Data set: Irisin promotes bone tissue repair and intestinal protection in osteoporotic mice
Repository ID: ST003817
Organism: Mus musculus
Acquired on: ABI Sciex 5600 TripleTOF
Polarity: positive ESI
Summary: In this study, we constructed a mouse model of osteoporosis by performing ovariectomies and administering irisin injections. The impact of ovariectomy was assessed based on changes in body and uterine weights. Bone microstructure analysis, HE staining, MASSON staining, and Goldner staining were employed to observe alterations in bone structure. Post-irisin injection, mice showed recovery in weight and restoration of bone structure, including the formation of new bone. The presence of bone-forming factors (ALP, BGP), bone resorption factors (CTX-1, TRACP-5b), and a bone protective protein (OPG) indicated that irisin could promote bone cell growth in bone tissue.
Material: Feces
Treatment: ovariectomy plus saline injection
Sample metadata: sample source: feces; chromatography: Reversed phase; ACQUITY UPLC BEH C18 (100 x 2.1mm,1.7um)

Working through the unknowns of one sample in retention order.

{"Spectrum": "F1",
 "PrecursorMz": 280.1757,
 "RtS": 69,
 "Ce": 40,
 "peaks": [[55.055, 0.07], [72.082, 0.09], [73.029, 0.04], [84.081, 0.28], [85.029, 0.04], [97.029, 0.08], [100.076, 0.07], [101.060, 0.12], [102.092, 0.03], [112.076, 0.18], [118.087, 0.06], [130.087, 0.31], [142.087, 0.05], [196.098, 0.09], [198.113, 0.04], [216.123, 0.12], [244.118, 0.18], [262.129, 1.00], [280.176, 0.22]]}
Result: By mass alone: 118.087 C5H12NO2+, 101.060 C5H9O2+, 100.076 C5H10NO+, 84.081 C5H10N+, 72.082 C4H10N+, 55.055 C4H7+. Possible markers: 84.081 (lysine or pipecolate immonium). No formula scored well. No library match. The spectrum may be mixed.

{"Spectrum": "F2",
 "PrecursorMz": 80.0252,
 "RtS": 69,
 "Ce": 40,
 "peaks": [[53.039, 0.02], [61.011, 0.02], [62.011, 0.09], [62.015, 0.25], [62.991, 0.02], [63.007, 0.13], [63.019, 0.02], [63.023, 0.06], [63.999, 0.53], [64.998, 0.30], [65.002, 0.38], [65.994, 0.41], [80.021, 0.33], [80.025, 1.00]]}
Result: Mass differences fit H2O to 62.015. By mass alone: 63.023 C5H3+. No formula scored well. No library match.

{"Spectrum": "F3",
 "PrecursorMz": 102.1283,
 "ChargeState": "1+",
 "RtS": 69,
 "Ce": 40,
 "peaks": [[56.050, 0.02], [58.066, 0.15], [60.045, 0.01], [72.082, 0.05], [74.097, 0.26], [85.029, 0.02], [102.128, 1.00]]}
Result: Likely Triethylamine, CCN(CC)CC (C6H15N, [M+H]+).
Annotated peaks: m/z 102.128 C6H16N+ (precursor); m/z 74.097 C4H12N+ loss of C2H4; m/z 72.082 C4H10N+ loss of C2H6; m/z 58.066 C3H8N+ loss of C3H8
Structure candidates for C6H15N [M+H]+, most likely first: Triethylamine, CCN(CC)CC (77%); not listed (23%)

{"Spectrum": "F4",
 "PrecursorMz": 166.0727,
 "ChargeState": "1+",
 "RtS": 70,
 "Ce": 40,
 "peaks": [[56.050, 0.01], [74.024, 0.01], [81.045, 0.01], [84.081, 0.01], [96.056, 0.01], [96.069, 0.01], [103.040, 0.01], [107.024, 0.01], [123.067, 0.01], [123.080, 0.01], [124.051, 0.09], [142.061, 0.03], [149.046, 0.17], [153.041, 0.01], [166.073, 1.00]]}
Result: [M+H]+ of C6H7N5O; best candidate, uncertain: 7-MeG, Cn1cnc2nc(N)nc(O)c21. Likely class: Imidazopyrimidines.
Annotated peaks: m/z 166.073 C6H8N5O+ (precursor); m/z 149.046 C6H5N4O+ loss of NH3; m/z 124.051 C5H6N3O+ loss of CH2N2
Structure candidates for C6H7N5O [M+H]+, most likely first: 7-MeG, Cn1cnc2nc(N)nc(O)c21 (65%); 9-Methylguanine, Cn1cnc2c(O)nc(N)nc21 (6%); not listed (29%)

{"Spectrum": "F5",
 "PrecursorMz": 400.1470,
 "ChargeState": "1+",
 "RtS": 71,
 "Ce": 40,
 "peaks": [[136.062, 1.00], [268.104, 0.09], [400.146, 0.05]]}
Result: Tentatively Nc1ncnc2c1ncn2C1OC(COC2OC(CO)C(O)C2O)C(O)C1O or a related isomer (C15H21N5O8, [M+H]+). Likely class: Purine nucleosides.
Annotated peaks: m/z 400.146 C15H22N5O8+ (precursor); m/z 136.062 C5H6N5+
Structure candidates for C15H21N5O8 [M+H]+, most likely first: Nc1ncnc2c1ncn2C1OC(COC2OC(CO)C(O)C2O)C(O)C1O (34%); Nc1ncnc2c1ncn2C1OC(CO)C(OC2OC(CO)C(O)C2O)C1O (18%); Nc1ncnc2c1ncn2C1OC(CO)C(O)C1OC1OC(CO)C(O)C1O (11%); Nc1ncnc2c1ncn2C1OC(COC2OCC(O)C(O)C2O)C(O)C1O (4%); OCC1OC(Nc2ncnc3c2ncn3C2OC(CO)C(O)C2O)C(O)C1O (4%); not listed (29%)

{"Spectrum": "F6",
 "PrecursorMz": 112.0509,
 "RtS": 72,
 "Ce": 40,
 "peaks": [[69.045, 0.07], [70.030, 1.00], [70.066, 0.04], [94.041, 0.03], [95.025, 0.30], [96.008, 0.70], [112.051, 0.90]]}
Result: Likely Cytosine, N=c1ccnc(O)[nH]1 (C4H5N3O, [M+H]+). Likely class: Diazines. The spectrum may be mixed.
Annotated peaks: m/z 112.051 C4H6N3O+ (precursor); m/z 95.025 C4H3N2O+ loss of NH3; m/z 70.030 C3H4NO+ loss of CH2N2; m/z 69.045 C3H5N2+ loss of HNCO
Structure candidates for C4H5N3O [M+H]+, most likely first: Cytosine, N=c1ccnc(O)[nH]1 (72%); Isocytosine, Nc1nc(=O)cc[nH]1 (4%); not listed (24%)

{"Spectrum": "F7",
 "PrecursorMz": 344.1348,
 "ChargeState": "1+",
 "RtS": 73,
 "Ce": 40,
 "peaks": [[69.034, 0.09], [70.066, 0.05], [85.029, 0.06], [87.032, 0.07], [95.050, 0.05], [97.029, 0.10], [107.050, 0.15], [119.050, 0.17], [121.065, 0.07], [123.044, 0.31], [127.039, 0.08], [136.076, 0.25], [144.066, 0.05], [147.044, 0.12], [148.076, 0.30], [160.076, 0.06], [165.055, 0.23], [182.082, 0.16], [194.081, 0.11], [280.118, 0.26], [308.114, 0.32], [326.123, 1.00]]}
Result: [M+H]+ of C15H21NO8; probably N-Fructosyl tyrosine, O=C(O)C(Cc1ccc(O)cc1)NCC1(O)OC(CO)C(O)C1O or a near isomer. Likely class: Carboxylic acids and derivatives.
Annotated peaks: m/z 326.123 C15H20NO7+ loss of H2O; m/z 308.114 C15H18NO6+ loss of 2 H2O; m/z 280.118 C14H18NO5+ loss of CH2O2 + H2O; m/z 194.081 C10H12NO3+ loss of C5H10O5; m/z 182.082 C9H12NO3+ loss of C6H10O5; m/z 165.055 C9H9O3+ loss of C6H13NO5; m/z 160.076 C10H10NO+ loss of C5H12O7; m/z 148.076 C9H10NO+ loss of C6H12O7; m/z 147.044 C9H7O2+ loss of C6H15NO6; m/z 144.066 C6H10NO3+; m/z 136.076 C8H10NO+; m/z 127.039 C6H7O3+; m/z 123.044 C7H7O2+; m/z 121.065 C8H9O+; m/z 119.050 C8H7O+; m/z 107.050 C7H7O+; m/z 97.029 C5H5O2+; m/z 95.050 C6H7O+; m/z 85.029 C4H5O2+; m/z 70.066 C4H8N+; m/z 69.034 C4H5O+
Structure candidates for C15H21NO8 [M+H]+, most likely first: N-(1-deoxy-fructopyranos-1-yl)-tyrosine betaine, O=C(O)C(Cc1ccc(O)cc1)NCC1(O)OCC(O)C(O)C1O (18%); N-Fructosyl tyrosine, O=C(O)C(Cc1ccc(O)cc1)NCC1(O)OC(CO)C(O)C1O (17%); O=C(O)C(Cc1ccc(O)cc1)NCC(=O)C(O)C(O)C(O)CO (3%); not listed (62%)

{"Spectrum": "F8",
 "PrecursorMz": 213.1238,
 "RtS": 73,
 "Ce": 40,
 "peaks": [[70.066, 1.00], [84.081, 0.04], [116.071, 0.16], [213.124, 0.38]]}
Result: [M+H]+ of C10H16N2O3; probably Pro-Pro, O=C(O)C1CCCN1C(=O)C1CCCN1 or a near isomer. Likely class: Carboxylic acids and derivatives.
Annotated peaks: m/z 213.124 C10H17N2O3+ (precursor); m/z 116.071 C5H10NO2+ loss of C5H7NO; m/z 70.066 C4H8N+ loss of C6H9NO3
Structure candidates for C10H16N2O3 [M+H]+, most likely first: Pro-Pro, O=C(O)C1CCCN1C(=O)C1CCCN1 (74%); not listed (26%)

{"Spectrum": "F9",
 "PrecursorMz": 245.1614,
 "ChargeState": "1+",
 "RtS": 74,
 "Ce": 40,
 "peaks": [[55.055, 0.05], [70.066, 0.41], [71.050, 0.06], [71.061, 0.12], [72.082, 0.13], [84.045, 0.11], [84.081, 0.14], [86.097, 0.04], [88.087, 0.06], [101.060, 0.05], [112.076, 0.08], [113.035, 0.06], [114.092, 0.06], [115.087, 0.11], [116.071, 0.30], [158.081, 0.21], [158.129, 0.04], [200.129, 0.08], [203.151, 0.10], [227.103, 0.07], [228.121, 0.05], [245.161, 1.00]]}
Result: Likely formula C10H20N4O3 ([M+H]+, ion C10H21N4O3+).
Annotated peaks: m/z 245.161 C10H21N4O3+ (precursor); m/z 203.151 C8H19N4O2+ loss of C2H2O; m/z 158.129 C7H16N3O+ loss of C3H5NO2; m/z 158.081 C7H12NO3+ loss of C3H9N3; m/z 116.071 C5H10NO2+ loss of C5H11N3O; m/z 115.087 C5H11N2O+ loss of C5H10N2O2; m/z 114.092 C6H12NO+ loss of C4H9N3O2; m/z 113.035 C4H5N2O2+ loss of C6H16N2O; m/z 112.076 C6H10NO+ loss of C4H11N3O2; m/z 101.060 C5H9O2+ loss of C5H12N4O; m/z 88.087 C3H10N3+ loss of C7H11NO3; m/z 86.097 C5H12N+ loss of C5H9N3O3; m/z 84.081 C5H10N+ loss of C5H11N3O3; m/z 84.045 C4H6NO+ loss of C6H15N3O2; m/z 72.082 C4H10N+ loss of C6H11N3O3; m/z 71.061 C3H7N2+ loss of C7H14N2O3; m/z 71.050 C4H7O+ loss of C6H14N4O2; m/z 70.066 C4H8N+ loss of C6H13N3O3; m/z 55.055 C4H7+ loss of C6H14N4O3
Structure candidates for C10H20N4O3 [M+H]+, most likely first: CN=C(NC)NCCCC(NC(C)=O)C(=O)O (in silico) (21%); not listed (79%)

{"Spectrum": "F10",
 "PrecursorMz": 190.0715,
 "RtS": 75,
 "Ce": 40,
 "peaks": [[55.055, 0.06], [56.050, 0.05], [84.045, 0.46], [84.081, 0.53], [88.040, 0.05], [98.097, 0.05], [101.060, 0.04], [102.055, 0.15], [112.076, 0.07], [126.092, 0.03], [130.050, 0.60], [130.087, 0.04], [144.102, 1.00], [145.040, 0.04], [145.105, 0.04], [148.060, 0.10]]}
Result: [M+H]+ of C7H11NO5; best candidate, uncertain: N-acetyl-dl-glutamic acid, CC(=O)NC(CCC(=O)O)C(=O)O. Likely class: Carboxylic acids and derivatives. The spectrum may be mixed.
Annotated peaks: m/z 148.060 C5H10NO4+ loss of C2H2O; m/z 130.050 C5H8NO3+ loss of C2H4O2; m/z 112.076 C6H10NO+ loss of CH2O4; m/z 102.055 C4H8NO2+ loss of C3H4O3; m/z 101.060 C5H9O2+ loss of C2H3NO3; m/z 88.040 C3H6NO2+ loss of C4H6O3; m/z 84.081 C5H10N+ loss of C2H2O5; m/z 84.045 C4H6NO+ loss of C3H6O4; m/z 56.050 C3H6N+ loss of C4H6O5; m/z 55.055 C4H7+ loss of C3H5NO5
Structure candidates for C7H11NO5 [M+H]+, most likely first: N-acetyl-dl-glutamic acid, CC(=O)NC(CCC(=O)O)C(=O)O (55%); not listed (45%)

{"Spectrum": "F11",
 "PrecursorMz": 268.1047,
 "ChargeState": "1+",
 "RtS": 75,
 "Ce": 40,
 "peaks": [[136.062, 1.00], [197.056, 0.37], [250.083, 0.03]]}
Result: Likely Adenosine, Nc1ncnc2c1ncn2C1OC(CO)C(O)C1O (C10H13N5O4, [M+H]+). Likely class: Purine nucleosides.
Annotated peaks: m/z 197.056 C8H9N2O4+ loss of C2H5N3; m/z 136.062 C5H6N5+ protonated adenine
Structure candidates for C10H13N5O4 [M+H]+, most likely first: Adenosine, Nc1ncnc2c1ncn2C1OC(CO)C(O)C1O (71%); not listed (29%)

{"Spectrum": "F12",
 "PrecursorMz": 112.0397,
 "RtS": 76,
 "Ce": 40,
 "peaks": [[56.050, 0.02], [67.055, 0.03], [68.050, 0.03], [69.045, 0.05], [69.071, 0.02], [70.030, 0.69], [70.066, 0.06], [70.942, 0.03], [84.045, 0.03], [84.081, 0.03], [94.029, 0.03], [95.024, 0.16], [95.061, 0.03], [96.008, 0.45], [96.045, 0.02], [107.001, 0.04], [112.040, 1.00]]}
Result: Likely formula C5H5NO2 ([M+H]+, ion C5H6NO2+).
Annotated peaks: m/z 112.040 C5H6NO2+ (precursor); m/z 96.008 C4H2NO2+ loss of CH4; m/z 94.029 C5H4NO+ loss of H2O; m/z 70.030 C3H4NO+ loss of C2H2O; m/z 68.050 C4H6N+ loss of CO2

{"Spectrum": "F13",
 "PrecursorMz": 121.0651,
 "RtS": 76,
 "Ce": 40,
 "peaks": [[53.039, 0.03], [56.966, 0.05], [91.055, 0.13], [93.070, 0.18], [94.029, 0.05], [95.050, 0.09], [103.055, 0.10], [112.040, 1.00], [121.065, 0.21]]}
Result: Ion formula C8H9O+; adduct and structure open. Some main peaks are unassigned, so the spectrum may be mixed.

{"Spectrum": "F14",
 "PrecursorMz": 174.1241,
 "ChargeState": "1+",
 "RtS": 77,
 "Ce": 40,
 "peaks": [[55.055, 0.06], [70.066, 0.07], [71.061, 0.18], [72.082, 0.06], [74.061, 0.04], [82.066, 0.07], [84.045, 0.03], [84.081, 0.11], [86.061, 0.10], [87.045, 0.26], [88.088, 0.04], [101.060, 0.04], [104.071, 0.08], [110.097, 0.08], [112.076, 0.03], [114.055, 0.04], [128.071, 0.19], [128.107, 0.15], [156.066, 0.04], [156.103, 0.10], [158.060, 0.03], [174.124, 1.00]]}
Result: Tentative composition C7H16N3O2+.
Annotated peaks: m/z 174.124 C7H16N3O2+ (precursor); m/z 128.071 C6H10NO2+ loss of CH6N2; m/z 114.055 C5H8NO2+ loss of C2H8N2; m/z 112.076 C6H10NO+ loss of CH6N2O; m/z 104.071 C4H10NO2+ loss of C3H6N2; m/z 101.060 C5H9O2+ loss of C2H7N3; m/z 88.088 C3H10N3+ loss of C4H6O2; m/z 87.045 C4H7O2+ loss of C3H9N3; m/z 86.061 C4H8NO+ loss of C3H8N2O; m/z 84.081 C5H10N+ loss of C2H6N2O2; m/z 84.045 C4H6NO+ loss of C3H10N2O; m/z 82.066 C5H8N+ loss of C2H8N2O2; m/z 74.061 C3H8NO+ loss of C4H8N2O; m/z 72.082 C4H10N+ loss of C3H6N2O2; m/z 71.061 C3H7N2+ loss of C4H9NO2; m/z 70.066 C4H8N+ loss of C3H8N2O2; m/z 55.055 C4H7+ loss of C3H9N3O2

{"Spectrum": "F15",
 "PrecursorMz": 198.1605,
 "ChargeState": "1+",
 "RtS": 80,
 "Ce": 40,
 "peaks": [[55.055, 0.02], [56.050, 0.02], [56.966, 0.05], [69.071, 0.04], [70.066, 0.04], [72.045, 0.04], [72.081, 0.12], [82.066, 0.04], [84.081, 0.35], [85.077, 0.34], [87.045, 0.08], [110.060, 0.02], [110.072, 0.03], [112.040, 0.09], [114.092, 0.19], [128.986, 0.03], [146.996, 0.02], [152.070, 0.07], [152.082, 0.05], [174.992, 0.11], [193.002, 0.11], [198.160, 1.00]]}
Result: Tentative composition C10H20N3O+. The call may need more than this one scan. The spectrum may be mixed.
Annotated peaks: m/z 198.160 C10H20N3O+ (precursor); m/z 114.092 C6H12NO+ loss of C4H8N2; m/z 110.072 C5H8N3+ loss of C5H12O; m/z 110.060 C6H8NO+ loss of C4H12N2; m/z 85.077 C4H9N2+ loss of C6H11NO; m/z 84.081 C5H10N+ loss of C5H10N2O; m/z 82.066 C5H8N+ loss of C5H12N2O; m/z 72.081 C4H10N+ loss of C6H10N2O; m/z 72.045 C3H6NO+ loss of C7H14N2; m/z 70.066 C4H8N+ loss of C6H12N2O; m/z 69.071 C5H9+ loss of C5H11N3O; m/z 56.050 C3H6N+ loss of C7H14N2O; m/z 55.055 C4H7+ loss of C6H13N3O

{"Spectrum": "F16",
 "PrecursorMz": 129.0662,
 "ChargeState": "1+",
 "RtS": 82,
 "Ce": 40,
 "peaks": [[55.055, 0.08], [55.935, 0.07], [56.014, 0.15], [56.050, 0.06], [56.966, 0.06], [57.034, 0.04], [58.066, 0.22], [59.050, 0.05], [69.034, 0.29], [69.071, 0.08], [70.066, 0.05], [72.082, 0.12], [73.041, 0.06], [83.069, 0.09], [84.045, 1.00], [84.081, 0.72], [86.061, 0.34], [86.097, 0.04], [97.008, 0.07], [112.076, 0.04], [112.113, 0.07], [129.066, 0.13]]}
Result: Tentatively 5,6-dihydro thymine, CC1CNC(=O)NC1=O or a related isomer (C5H8N2O2, [M+H]+).
Annotated peaks: m/z 129.066 C5H9N2O2+ (precursor); m/z 86.061 C4H8NO+ loss of HNCO; m/z 84.045 C4H6NO+ loss of CH3NO; m/z 73.041 C2H5N2O+ loss of C3H4O; m/z 70.066 C4H8N+ loss of CHNO2; m/z 69.034 C4H5O+ loss of CH4N2O; m/z 59.050 C3H7O+ loss of C2H2N2O; m/z 58.066 C3H8N+ loss of C2HNO2; m/z 57.034 C3H5O+ loss of C2H4N2O; m/z 56.050 C3H6N+ loss of C2H3NO2; m/z 56.014 C2H2NO+ loss of C3H7NO; m/z 55.055 C4H7+ loss of CH2N2O2
Structure candidates, most likely first: 5,6-dihydro thymine, CC1CNC(=O)NC1=O as [M+H]+ (27%); beta-Ureidoisobutyric acid, CC(CNC(N)=O)C(=O)O as [M+H-H2O]+ (19%); not listed (54%)

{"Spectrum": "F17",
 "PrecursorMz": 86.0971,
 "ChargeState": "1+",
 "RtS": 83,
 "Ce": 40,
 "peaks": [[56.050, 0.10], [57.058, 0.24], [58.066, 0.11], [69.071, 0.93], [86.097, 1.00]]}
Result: Likely formula C5H11N ([M+H]+, ion C5H12N+).
Annotated peaks: m/z 86.097 C5H12N+ (precursor); m/z 69.071 C5H9+ loss of NH3; m/z 58.066 C3H8N+ loss of C2H4; m/z 56.050 C3H6N+ loss of C2H6

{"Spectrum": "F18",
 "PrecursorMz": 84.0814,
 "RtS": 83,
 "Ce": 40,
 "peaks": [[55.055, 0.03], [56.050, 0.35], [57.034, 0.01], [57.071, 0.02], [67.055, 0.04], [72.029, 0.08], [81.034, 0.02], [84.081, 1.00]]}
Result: Likely formula C5H9N ([M+H]+, ion C5H10N+).
Annotated peaks: m/z 84.081 C5H10N+ (precursor); m/z 67.055 C5H7+ loss of NH3; m/z 57.071 C4H9+ loss of HCN; m/z 56.050 C3H6N+ loss of C2H4; m/z 55.055 C4H7+ loss of CH3N

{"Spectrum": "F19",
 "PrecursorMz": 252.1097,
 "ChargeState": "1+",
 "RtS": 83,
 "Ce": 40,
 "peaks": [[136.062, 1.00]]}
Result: [M+H]+ of C10H13N5O3; best candidate, uncertain: Deoxyadenosine, Nc1ncnc2c1ncn2C1CC(O)C(CO)O1.
Annotated peaks: m/z 136.062 C5H6N5+ loss of C5H8O3
Structure candidates for C10H13N5O3 [M+H]+, most likely first: Deoxyadenosine, Nc1ncnc2c1ncn2C1CC(O)C(CO)O1 (56%); 5'-deoxyadenosine, CC1OC(n2cnc3c(N)ncnc32)C(O)C1O (5%); not listed (39%)

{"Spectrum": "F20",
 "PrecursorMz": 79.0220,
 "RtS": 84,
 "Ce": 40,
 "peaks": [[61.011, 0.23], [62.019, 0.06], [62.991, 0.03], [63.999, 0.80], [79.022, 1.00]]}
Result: Tentative composition C2H7OS+.
Annotated peaks: m/z 79.022 C2H7OS+ (precursor); m/z 61.011 C2H5S+ loss of H2O
Structure candidates for C2H6OS [M+H]+, most likely first: Dimethyl sulfoxide, C[S+](C)[O-] (27%); 2-Mercaptoethanol, OCCS (4%); not listed (69%)

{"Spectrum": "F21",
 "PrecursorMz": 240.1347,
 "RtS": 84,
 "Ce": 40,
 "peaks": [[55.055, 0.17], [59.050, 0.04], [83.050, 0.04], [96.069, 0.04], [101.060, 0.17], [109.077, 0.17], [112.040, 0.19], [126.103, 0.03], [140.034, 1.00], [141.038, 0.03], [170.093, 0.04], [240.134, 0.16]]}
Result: Tentative composition C11H18N3O3+. The spectrum may be mixed.
Annotated peaks: m/z 240.134 C11H18N3O3+ (precursor); m/z 140.034 C6H6NO3+ loss of C5H12N2; m/z 112.040 C5H6NO2+ loss of C6H12N2O; m/z 109.077 C6H9N2+ loss of C5H9NO3; m/z 101.060 C5H9O2+ loss of C6H9N3O; m/z 55.055 C4H7+ loss of C7H11N3O3
Structure candidates for C11H17N3O3 [M+H]+, most likely first: CCCC(=O)NC(Cc1cncn1C)C(=O)O (in silico) (15%); not listed (85%)

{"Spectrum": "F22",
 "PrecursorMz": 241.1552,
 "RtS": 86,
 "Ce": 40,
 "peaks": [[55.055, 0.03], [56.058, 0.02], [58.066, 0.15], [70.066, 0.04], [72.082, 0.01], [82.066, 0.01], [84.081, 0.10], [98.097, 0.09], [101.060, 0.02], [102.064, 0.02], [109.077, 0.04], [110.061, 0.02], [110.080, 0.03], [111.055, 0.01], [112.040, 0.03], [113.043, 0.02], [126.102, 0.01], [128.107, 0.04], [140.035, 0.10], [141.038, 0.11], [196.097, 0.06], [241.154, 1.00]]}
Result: Tentative composition C12H21N2O3+.
Annotated peaks: m/z 241.154 C12H21N2O3+ (precursor); m/z 196.097 C10H14NO3+ loss of C2H7N; m/z 140.035 C6H6NO3+ loss of C6H15N; m/z 128.107 C7H14NO+ loss of C5H7NO2; m/z 112.040 C5H6NO2+ loss of C7H15NO; m/z 111.055 C5H7N2O+ loss of C7H14O2; m/z 110.061 C6H8NO+ loss of C6H13NO2; m/z 109.077 C6H9N2+ loss of C6H12O3; m/z 101.060 C5H9O2+ loss of C7H12N2O; m/z 98.097 C6H12N+ loss of C6H9NO3; m/z 84.081 C5H10N+ loss of C7H11NO3; m/z 82.066 C5H8N+ loss of C7H13NO3; m/z 72.082 C4H10N+ loss of C8H11NO3; m/z 70.066 C4H8N+ loss of C8H13NO3; m/z 58.066 C3H8N+ loss of C9H13NO3; m/z 55.055 C4H7+ loss of C8H14N2O3
